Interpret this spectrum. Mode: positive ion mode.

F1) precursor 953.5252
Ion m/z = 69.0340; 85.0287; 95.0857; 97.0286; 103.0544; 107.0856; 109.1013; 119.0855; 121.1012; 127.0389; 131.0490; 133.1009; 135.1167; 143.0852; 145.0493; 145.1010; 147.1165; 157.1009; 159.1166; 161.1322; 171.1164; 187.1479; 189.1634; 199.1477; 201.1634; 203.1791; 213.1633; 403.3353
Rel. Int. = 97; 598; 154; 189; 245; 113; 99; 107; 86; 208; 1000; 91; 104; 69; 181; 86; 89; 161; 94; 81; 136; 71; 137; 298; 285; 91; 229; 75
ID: Low-mass fragments fit 171.1164 C13H15+, 161.1322 C12H17+, 159.1166 C12H15+, 157.1009 C12H13+, 145.1010 C11H13+, 143.0852 C11H11+, 127.0389 C6H7O3+, 119.0855 C9H11+, 109.1013 C8H13+, 107.0856 C8H11+, 103.0544 C8H7+, 97.0286 C5H5O2+, 95.0857 C7H11+, 85.0287 C4H5O2+, 69.0340 C4H5O+. Retention time: 327 s.

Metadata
Source: Euphorbiaceae
Mass spectrometer: Q-Exactive Plus
Preparation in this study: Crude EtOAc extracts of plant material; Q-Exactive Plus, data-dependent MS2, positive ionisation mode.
Method: Q-Exactive Plus, ddMS2, positive mode
Extract: ethyl acetate
Material: plant crude extract
Setting: New Caledonia
Title: New Caledonian Euphorbiaceae part1
Tags: euphorbiaceae, new-caledonia
